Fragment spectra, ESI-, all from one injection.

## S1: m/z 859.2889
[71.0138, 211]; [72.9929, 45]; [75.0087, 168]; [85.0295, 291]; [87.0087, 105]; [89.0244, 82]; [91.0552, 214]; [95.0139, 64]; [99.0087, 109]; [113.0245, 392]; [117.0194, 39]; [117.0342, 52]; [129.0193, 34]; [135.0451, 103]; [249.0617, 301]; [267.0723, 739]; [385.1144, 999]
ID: Fragments with one fitting formula: 113.0245 C5H5O3-, 91.0552 C7H7-, 85.0295 C4H5O2-. Possible markers: 113.0245 (hexuronic acid or hexose fragment). CE 27.5.

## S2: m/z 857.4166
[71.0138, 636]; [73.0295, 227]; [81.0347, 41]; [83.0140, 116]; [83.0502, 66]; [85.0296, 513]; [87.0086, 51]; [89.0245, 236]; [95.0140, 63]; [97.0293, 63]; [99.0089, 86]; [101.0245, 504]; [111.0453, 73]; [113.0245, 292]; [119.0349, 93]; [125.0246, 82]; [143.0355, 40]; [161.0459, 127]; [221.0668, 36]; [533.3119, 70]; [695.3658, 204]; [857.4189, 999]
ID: Neutral losses: C6H10O5 to 695.3658, C12H20O10 to 533.3119. Fragments: 113.0245 C5H5O3-, 101.0245 C4H5O3-, 85.0296 C4H5O2-, 71.0138 C3H3O2-. Likely Thevetin B, COC1C(O)C(OC2CCC3(C)C(CCC4C3CCC3(C)C(C5=CC(=O)OC5)CCC43O)C2)OC(C)C1OC1OC(COC2OC(CO)C(O)C(O)C2O)C(O)C(O)C1O or a close isomer (C42H66O18, [M-H]-). CE 27.5.

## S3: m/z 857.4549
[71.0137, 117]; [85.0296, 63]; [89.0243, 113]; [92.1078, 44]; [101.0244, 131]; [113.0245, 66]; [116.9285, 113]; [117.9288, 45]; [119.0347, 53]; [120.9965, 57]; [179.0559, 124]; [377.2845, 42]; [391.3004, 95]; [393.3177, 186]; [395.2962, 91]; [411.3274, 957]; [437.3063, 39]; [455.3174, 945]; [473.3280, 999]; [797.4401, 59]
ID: Peaks explained: 473.3280 C29H45O5-, 455.3174 C29H43O4-, 411.3274 C28H43O2-, 393.3177 C28H41O-. Best ion formula, uncertain: C43H69O17-. Likely class: Prenol lipids. CE 27.5.

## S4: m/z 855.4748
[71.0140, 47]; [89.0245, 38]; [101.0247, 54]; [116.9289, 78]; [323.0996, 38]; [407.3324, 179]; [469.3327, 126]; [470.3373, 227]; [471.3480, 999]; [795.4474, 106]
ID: [M+CH3COO]- of C42H68O14; a weak lead is Dipsacussaponin A, CC1(C)CCC2(C(=O)OC3OC(COC4OC(CO)C(O)C(O)C4O)C(O)C(O)C3O)CCC3(C)C(=CCC4C5(C)CCC(O)C(C)(CO)C5CCC43C)C2C1 or something close to it. Likely class: Prenol lipids. CE 27.5.
Structure candidates for C42H68O14 [M+CH3COO]-, most likely first: 8% CC1(C)CCC2(C(=O)OC3OC(CO)C(OC4OC(CO)C(O)C(O)C4O)C(O)C3O)C(O)CC3(C)C(=CCC4C5(C)CCC(O)C(C)(C)C5CCC43C)C2C1; 6% CC1(C)CCC2(C(=O)OC3OC(COC4OC(CO)C(O)C(O)C4O)C(O)C(O)C3O)C(O)CC3(C)C(=CCC4C5(C)CCC(O)C(C)(C)C5CCC43C)C2C1; 6% Dipsacussaponin A, CC1(C)CCC2(C(=O)OC3OC(COC4OC(CO)C(O)C(O)C4O)C(O)C(O)C3O)CCC3(C)C(=CCC4C5(C)CCC(O)C(C)(CO)C5CCC43C)C2C1; 80% none of these

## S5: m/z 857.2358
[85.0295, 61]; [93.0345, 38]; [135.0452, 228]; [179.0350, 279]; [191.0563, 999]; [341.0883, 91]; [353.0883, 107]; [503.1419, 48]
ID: Main product ions: 191.0563 C7H11O6-, 179.0350 C9H7O4-, 135.0452 C8H7O2-. Ion C37H45O23-, likely [M+HCOO]- of C36H44O21; structure open. CE 27.5.

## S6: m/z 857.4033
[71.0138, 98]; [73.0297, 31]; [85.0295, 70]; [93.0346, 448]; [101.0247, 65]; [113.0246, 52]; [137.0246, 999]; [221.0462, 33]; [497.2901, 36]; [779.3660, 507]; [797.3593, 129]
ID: Fragments with one fitting formula: 93.0346 C6H5O-, 85.0295 C4H5O2-, 71.0138 C3H3O2-. Possible markers: 93.0346 (phenolate). CE 27.5.

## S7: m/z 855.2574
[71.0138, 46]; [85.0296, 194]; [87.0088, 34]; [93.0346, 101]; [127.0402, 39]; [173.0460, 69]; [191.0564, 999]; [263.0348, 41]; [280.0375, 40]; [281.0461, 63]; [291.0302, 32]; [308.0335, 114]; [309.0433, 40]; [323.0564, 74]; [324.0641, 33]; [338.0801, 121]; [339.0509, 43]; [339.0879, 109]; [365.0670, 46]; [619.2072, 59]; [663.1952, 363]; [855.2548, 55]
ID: Fragments with one fitting formula: 173.0460 C7H9O5-, 93.0346 C6H5O-, 85.0296 C4H5O2-. CE 27.5.

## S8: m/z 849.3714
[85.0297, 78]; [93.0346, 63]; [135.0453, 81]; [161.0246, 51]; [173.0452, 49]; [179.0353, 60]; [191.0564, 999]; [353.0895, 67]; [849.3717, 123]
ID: Fragments with one fitting formula: 93.0346 C6H5O-, 85.0297 C4H5O2-. CE 27.5.

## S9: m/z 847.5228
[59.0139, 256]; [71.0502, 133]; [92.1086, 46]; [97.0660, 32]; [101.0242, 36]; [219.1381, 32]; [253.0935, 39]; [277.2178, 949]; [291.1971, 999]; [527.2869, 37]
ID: Fragments with one fitting formula: 71.0502 C4H7O-, 59.0139 C2H3O2-. CE 27.5.

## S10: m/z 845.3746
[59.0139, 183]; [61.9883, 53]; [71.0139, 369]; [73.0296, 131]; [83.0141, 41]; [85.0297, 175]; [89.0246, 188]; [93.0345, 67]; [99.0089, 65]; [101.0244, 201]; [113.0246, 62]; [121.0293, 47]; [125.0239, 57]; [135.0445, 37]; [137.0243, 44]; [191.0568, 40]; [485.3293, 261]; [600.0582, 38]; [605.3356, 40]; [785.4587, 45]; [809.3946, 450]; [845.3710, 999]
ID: Fragments with one fitting formula: 101.0244 C4H5O3-, 89.0246 C3H5O3-, 71.0139 C3H3O2-. Possible markers: 89.0246 (lactate). CE 27.5.

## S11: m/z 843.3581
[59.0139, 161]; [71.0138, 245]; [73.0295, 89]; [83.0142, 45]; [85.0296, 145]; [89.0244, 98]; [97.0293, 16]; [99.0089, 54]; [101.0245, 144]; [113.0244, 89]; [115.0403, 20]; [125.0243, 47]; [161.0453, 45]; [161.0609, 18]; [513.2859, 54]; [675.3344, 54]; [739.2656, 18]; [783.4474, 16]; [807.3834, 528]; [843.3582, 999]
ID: Neutral losses: HCl to 807.3834. Fragments with one fitting formula: 85.0296 C4H5O2-, 71.0138 C3H3O2-, 59.0139 C2H3O2-. CE 27.5.

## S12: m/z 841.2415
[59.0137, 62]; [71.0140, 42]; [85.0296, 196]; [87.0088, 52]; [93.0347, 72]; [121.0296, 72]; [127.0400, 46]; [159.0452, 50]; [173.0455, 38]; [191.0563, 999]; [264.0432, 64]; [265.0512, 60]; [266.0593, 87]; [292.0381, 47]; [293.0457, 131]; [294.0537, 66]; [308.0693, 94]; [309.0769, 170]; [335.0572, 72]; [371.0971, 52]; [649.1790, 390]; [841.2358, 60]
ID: Fragments with one fitting formula: 93.0347 C6H5O-, 85.0296 C4H5O2-, 59.0137 C2H3O2-. CE 27.5.

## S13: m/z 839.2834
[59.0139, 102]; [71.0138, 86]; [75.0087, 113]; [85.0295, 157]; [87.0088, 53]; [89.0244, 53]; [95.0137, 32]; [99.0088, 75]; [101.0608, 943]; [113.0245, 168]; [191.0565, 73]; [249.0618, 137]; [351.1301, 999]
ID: Fragments with one fitting formula: 113.0245 C5H5O3-, 101.0608 C5H9O2-, 85.0295 C4H5O2-. Possible markers: 113.0245 (hexuronic acid or hexose fragment). CE 27.5.

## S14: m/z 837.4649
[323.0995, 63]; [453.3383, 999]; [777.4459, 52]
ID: Best ion formula, uncertain: C44H69O15-. Likely class: Prenol lipids. CE 27.5.

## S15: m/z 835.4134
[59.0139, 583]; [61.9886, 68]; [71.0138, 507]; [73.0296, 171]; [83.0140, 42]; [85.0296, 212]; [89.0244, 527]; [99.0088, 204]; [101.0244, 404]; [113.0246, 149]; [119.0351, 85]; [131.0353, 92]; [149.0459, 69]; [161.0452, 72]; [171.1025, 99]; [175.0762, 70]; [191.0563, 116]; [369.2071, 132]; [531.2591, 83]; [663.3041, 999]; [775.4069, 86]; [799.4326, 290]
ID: Fragments with one fitting formula: 89.0244 C3H5O3-, 71.0138 C3H3O2-, 59.0139 C2H3O2-. Possible markers: 89.0244 (lactate). CE 27.5.

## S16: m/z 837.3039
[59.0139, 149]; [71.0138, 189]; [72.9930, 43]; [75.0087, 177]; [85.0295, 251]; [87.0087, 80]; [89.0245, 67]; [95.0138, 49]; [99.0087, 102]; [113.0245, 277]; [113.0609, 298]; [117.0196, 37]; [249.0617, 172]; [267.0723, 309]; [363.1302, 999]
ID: Fragments with one fitting formula: 113.0609 C6H9O2-, 113.0245 C5H5O3-, 85.0295 C4H5O2-. Possible markers: 113.0245 (hexuronic acid or hexose fragment). CE 27.5.

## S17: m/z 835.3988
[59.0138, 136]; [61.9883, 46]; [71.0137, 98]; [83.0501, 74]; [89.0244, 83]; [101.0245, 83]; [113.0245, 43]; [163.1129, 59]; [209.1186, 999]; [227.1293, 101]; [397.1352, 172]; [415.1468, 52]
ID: Fragments with one fitting formula: 89.0244 C3H5O3-, 71.0137 C3H3O2-, 59.0138 C2H3O2-. CE 27.5.

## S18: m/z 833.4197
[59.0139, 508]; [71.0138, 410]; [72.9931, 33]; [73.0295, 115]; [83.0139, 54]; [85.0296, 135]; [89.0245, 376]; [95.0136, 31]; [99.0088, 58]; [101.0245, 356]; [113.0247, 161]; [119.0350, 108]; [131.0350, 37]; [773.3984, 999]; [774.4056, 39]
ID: Neutral losses: C2H4O2 to 773.3984. Fragments with one fitting formula: 89.0245 C3H5O3-, 71.0138 C3H3O2-, 59.0139 C2H3O2-. Possible markers: 89.0245 (lactate). CE 27.5.

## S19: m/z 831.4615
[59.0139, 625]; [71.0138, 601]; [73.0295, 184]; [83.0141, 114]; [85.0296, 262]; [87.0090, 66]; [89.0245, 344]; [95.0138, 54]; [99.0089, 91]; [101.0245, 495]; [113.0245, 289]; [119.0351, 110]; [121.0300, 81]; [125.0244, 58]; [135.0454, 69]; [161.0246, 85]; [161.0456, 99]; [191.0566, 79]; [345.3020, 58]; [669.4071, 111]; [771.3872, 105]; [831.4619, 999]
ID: Fragments with one fitting formula: 101.0245 C4H5O3-, 71.0138 C3H3O2-, 59.0139 C2H3O2-. CE 27.5.

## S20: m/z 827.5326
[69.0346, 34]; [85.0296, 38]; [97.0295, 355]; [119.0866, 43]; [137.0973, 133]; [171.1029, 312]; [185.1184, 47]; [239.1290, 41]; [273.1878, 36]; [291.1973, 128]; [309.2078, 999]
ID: Fragments with one fitting formula: 171.1029 C9H15O3-, 137.0973 C9H13O-, 97.0295 C5H5O2-. CE 27.5.

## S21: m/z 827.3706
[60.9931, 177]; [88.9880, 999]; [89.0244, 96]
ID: Best ion formula, uncertain: C40H59O18-. CE 27.5.

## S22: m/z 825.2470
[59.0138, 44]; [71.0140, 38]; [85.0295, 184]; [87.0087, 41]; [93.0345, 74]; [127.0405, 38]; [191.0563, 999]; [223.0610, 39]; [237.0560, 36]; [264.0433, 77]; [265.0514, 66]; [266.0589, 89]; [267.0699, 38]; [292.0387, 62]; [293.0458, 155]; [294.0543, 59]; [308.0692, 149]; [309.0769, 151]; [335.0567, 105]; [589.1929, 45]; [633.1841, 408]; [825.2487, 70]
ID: Fragments with one fitting formula: 93.0345 C6H5O-, 85.0295 C4H5O2-. CE 27.5.

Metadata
Study organism: Crataegus pinnatifida
Instrument: Q Exactive
Data set: Reference metabolome of Crataegus pinnatifida, several tissues, redundant spectra removed
